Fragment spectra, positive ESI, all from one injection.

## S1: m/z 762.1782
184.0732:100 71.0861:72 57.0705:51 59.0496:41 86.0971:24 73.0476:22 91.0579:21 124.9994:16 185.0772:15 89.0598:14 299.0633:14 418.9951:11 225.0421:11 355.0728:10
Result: Small ions: 89.0598 C4H9O2+, 86.0971 C5H12N+, 71.0861 C5H11+, 59.0496 C3H7O+, 57.0705 C4H9+. No formula scored well. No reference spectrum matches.

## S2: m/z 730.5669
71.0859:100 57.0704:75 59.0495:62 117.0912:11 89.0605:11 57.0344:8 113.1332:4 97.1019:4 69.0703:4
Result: Ion C37H80NO12+, likely [M+NH4]+ of C37H76O12; structure open. Likely class: Organooxygen compounds. (p = 0.83).
Peak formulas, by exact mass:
  57.0344: C3H5O+
  57.0704: C4H9+
  59.0495: C3H7O+
  71.0859: C5H11+
  89.0605: C4H9O2+
  97.1019: C7H13+
  113.1332: C8H17+
  117.0912: C6H13O2+
Ranked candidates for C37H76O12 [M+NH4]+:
  CCCCCCCCOCC(C)OCC(C)OCC(C)OCC(C)OCC(C)OCC(C)OCC(C)OCCOCCOCCOCCO (in silico) (0.13)
  not listed (0.87)

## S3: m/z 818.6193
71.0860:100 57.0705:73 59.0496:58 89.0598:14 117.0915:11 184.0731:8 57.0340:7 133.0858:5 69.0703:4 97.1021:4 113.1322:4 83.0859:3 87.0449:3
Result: Small ions: 117.0915 C6H13O2+, 89.0598 C4H9O2+, 71.0860 C5H11+, 59.0496 C3H7O+, 57.0705 C4H9+, 57.0340 C3H5O+. No formula scored well. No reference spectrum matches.

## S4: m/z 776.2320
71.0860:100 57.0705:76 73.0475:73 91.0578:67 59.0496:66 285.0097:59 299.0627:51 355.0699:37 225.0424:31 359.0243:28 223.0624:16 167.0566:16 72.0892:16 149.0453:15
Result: Small ions: 167.0566 C6H7N4O2+, 71.0860 C5H11+, 59.0496 C3H7O+, 57.0705 C4H9+. No formula scored well. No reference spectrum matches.

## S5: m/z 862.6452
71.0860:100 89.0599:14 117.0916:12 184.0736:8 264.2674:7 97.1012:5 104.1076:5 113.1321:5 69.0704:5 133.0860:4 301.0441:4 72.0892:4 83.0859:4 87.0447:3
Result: [M+NH4]+ of C43H88O15; a weak lead is CCCCCCCCCCCCCCCOCCOCCOCCOCCOCCOCCOCCOCCOCCOCCOCCOCCOCCOCCO or something close to it. Likely class: Organooxygen compounds. (p = 0.51).
Peak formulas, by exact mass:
  69.0704: C5H9+
  71.0860: C5H11+
  89.0599: C4H9O2+
  97.1012: C7H13+
  113.1321: C8H17+
  117.0916: C6H13O2+
  133.0860: C6H13O3+
Ranked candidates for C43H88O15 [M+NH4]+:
  CCCCCCCCCCCCCCCOCCOCCOCCOCCOCCOCCOCCOCCOCCOCCOCCOCCOCCOCCO (0.11)
  CCCCCCCCOCC(C)OCC(C)OCC(C)OCC(C)OCC(C)OCC(C)OCC(C)OCCOCCOCCOCCOCCOCCOCCO (in silico) (0.05)
  not listed (0.84)

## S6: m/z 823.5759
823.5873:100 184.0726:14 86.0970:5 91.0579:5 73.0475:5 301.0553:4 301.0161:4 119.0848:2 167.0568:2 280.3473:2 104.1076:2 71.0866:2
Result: Small ions: 104.1076 C5H14NO+, 86.0970 C5H12N+. No formula scored well. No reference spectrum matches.

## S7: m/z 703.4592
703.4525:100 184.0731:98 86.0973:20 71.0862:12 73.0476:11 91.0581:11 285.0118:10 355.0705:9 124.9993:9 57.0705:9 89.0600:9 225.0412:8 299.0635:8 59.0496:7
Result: Small ions: 89.0600 C4H9O2+, 86.0973 C5H12N+, 71.0862 C5H11+, 59.0496 C3H7O+, 57.0705 C4H9+. No formula scored well. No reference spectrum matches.

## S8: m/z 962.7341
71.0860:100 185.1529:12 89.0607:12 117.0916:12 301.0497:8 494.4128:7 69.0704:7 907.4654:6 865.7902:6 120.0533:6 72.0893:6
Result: Small ions: 117.0916 C6H13O2+, 71.0860 C5H11+, 69.0704 C5H9+. No formula scored well. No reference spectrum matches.

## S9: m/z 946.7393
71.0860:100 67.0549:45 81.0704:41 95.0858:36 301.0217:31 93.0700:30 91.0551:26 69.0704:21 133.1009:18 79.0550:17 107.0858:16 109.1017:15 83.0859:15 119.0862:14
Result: Small ions: 133.1009 C10H13+, 119.0862 C9H11+, 109.1017 C8H13+, 107.0858 C8H11+, 95.0858 C7H11+, 93.0700 C7H9+, 91.0551 C7H7+, 83.0859 C6H11+, 81.0704 C6H9+, 79.0550 C6H7+, 71.0860 C5H11+, 69.0704 C5H9+, 67.0549 C5H7+. No formula scored well. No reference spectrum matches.

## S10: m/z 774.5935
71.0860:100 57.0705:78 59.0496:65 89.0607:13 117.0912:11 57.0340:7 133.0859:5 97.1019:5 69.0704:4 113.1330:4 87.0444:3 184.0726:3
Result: Small ions: 117.0912 C6H13O2+, 97.1019 C7H13+, 71.0860 C5H11+, 59.0496 C3H7O+, 57.0705 C4H9+, 57.0340 C3H5O+. No formula scored well. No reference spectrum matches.

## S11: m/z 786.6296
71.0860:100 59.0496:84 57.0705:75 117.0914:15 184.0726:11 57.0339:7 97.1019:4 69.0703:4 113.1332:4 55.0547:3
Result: Ion C41H88NO12+, likely [M+NH4]+ of C41H84O12; structure open. (p = 0.80).
Peak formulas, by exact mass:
  57.0339: C3H5O+
  57.0705: C4H9+
  59.0496: C3H7O+
  69.0703: C5H9+
  71.0860: C5H11+
  97.1019: C7H13+
  113.1332: C8H17+
  117.0914: C6H13O2+
  184.0726: C9H12O4+•
Ranked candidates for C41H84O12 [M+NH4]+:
  CCCCCCCCOCC(C)OCC(C)OCC(C)OCC(C)OCC(C)OCC(C)OCC(C)OCC(C)OCC(C)OCC(C)OCC(C)O (in silico) (0.15)
  not listed (0.85)

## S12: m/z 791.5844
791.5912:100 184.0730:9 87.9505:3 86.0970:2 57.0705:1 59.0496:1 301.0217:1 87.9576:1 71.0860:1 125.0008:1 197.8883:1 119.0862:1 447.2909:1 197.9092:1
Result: Small ions: 119.0862 C9H11+, 86.0970 C5H12N+, 71.0860 C5H11+, 59.0496 C3H7O+, 57.0705 C4H9+. No formula scored well. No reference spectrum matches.

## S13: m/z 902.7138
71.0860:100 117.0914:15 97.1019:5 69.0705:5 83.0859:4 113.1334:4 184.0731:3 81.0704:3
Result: Small ions: 117.0914 C6H13O2+, 71.0860 C5H11+. No formula scored well. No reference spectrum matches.

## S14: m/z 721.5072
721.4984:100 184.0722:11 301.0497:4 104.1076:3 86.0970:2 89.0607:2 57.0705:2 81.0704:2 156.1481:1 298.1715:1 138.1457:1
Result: Small ions: 104.1076 C5H14NO+, 86.0970 C5H12N+, 81.0704 C6H9+, 57.0705 C4H9+. No formula scored well. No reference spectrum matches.

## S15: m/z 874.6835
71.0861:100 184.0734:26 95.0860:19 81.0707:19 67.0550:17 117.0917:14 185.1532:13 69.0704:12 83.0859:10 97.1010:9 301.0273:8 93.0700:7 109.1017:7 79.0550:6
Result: Small ions: 117.0917 C6H13O2+, 109.1017 C8H13+, 97.1010 C7H13+, 95.0860 C7H11+, 93.0700 C7H9+, 83.0859 C6H11+, 81.0707 C6H9+, 79.0550 C6H7+, 71.0861 C5H11+, 69.0704 C5H9+, 67.0550 C5H7+. No formula scored well. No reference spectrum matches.

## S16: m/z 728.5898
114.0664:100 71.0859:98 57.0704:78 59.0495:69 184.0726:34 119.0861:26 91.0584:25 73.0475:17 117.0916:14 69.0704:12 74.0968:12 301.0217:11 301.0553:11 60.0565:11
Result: Small ions: 119.0861 C9H11+, 117.0916 C6H13O2+, 114.0664 C4H8N3O+, 74.0968 C4H12N+, 71.0859 C5H11+, 69.0704 C5H9+, 59.0495 C3H7O+, 57.0704 C4H9+. No formula scored well. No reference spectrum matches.

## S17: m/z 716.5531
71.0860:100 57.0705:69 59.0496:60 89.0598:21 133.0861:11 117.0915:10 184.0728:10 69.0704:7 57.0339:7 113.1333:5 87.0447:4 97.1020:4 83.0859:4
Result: Ion C36H78NO12+, likely [M+NH4]+ of C36H74O12; structure open. (p = 0.76).
Peak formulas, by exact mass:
  57.0339: C3H5O+
  57.0705: C4H9+
  59.0496: C3H7O+
  69.0704: C5H9+
  71.0860: C5H11+
  87.0447: C4H7O2+
  89.0598: C4H9O2+
  97.1020: C7H13+
  113.1333: C8H17+
  117.0915: C6H13O2+
  133.0861: C6H13O3+
Ranked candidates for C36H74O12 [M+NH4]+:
  CCCCCCCCOCC(C)OCC(C)OCC(C)OCC(C)OCC(C)OCC(C)OCCOCCOCCOCCOCCO (in silico) (0.15)
  not listed (0.85)

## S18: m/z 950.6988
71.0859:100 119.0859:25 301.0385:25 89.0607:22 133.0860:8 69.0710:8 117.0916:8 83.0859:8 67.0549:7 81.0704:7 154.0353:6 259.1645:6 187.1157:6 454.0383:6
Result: Small ions: 133.0860 C6H13O3+, 119.0859 C9H11+, 117.0916 C6H13O2+, 83.0859 C6H11+, 81.0704 C6H9+, 71.0859 C5H11+, 67.0549 C5H7+. No formula scored well. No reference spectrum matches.

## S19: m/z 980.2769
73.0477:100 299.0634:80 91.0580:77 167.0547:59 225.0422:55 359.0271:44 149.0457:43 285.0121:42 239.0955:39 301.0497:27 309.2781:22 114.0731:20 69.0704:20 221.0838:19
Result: Small ions: 69.0704 C5H9+. No formula scored well. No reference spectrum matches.

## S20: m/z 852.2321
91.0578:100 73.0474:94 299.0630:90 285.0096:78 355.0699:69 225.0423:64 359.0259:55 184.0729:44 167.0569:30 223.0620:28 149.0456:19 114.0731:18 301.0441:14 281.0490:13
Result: No formula scored well. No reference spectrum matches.

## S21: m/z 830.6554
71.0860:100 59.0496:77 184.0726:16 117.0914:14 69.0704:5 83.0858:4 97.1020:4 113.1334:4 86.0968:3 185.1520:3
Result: Best ion formula, uncertain: C43H92NO13+. (p = 0.51).
Peak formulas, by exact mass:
  59.0496: C3H7O+
  69.0704: C5H9+
  71.0860: C5H11+
  83.0858: C6H11+
  97.1020: C7H13+
  113.1334: C8H17+
  117.0914: C6H13O2+
  184.0726: C9H12O4+•

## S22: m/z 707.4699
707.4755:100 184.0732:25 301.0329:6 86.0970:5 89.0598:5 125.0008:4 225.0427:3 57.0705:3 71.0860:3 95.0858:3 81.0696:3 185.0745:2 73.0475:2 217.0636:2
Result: Small ions: 95.0858 C7H11+, 89.0598 C4H9O2+, 86.0970 C5H12N+, 81.0696 C6H9+, 71.0860 C5H11+, 57.0705 C4H9+. No formula scored well. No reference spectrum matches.

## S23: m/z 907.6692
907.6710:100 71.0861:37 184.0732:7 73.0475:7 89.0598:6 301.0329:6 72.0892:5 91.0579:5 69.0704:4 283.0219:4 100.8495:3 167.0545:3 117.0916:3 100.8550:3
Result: Small ions: 117.0916 C6H13O2+, 89.0598 C4H9O2+, 71.0861 C5H11+, 69.0704 C5H9+. No formula scored well. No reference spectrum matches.

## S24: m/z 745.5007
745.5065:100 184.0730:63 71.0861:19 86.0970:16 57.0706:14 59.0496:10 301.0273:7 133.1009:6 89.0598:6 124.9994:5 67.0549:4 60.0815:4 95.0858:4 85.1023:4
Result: Small ions: 133.1009 C10H13+, 95.0858 C7H11+, 89.0598 C4H9O2+, 86.0970 C5H12N+, 71.0861 C5H11+, 67.0549 C5H7+, 60.0815 C3H10N+, 59.0496 C3H7O+, 57.0706 C4H9+. No formula scored well. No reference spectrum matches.

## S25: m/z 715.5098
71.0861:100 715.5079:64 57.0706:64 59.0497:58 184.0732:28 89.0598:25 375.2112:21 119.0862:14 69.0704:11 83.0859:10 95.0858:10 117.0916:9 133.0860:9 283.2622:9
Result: Small ions: 133.0860 C6H13O3+, 119.0862 C9H11+, 117.0916 C6H13O2+, 95.0858 C7H11+, 89.0598 C4H9O2+, 83.0859 C6H11+, 71.0861 C5H11+, 69.0704 C5H9+, 59.0497 C3H7O+, 57.0706 C4H9+. Formula candidates: C38H71N2O10+ (94% of fragment height). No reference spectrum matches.

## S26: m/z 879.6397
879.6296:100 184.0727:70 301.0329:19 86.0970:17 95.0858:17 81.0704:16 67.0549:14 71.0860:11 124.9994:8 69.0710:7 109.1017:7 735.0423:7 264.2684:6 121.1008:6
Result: Small ions: 121.1008 C9H13+, 109.1017 C8H13+, 95.0858 C7H11+, 86.0970 C5H12N+, 81.0704 C6H9+, 71.0860 C5H11+, 67.0549 C5H7+. No formula scored well. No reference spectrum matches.

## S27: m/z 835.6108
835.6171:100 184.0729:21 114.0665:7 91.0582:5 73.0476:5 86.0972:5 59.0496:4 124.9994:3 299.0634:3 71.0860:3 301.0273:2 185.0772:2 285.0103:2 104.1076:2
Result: Small ions: 104.1076 C5H14NO+, 86.0972 C5H12N+, 71.0860 C5H11+, 59.0496 C3H7O+. No formula scored well. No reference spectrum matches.

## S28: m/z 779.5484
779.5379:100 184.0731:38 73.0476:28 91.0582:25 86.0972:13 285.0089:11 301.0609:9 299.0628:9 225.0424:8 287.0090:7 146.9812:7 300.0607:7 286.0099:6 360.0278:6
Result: Small ions: 86.0972 C5H12N+. No formula scored well. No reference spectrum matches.

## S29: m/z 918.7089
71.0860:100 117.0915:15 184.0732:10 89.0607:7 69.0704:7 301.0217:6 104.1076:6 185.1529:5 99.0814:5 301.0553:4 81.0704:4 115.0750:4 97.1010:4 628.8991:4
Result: Small ions: 117.0915 C6H13O2+, 104.1076 C5H14NO+, 71.0860 C5H11+, 69.0704 C5H9+. No formula scored well. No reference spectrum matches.

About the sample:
Organism listed for the study: Rattus norvegicus
MS platform: Thermo Q Exactive HF-X Orbitrap
Method: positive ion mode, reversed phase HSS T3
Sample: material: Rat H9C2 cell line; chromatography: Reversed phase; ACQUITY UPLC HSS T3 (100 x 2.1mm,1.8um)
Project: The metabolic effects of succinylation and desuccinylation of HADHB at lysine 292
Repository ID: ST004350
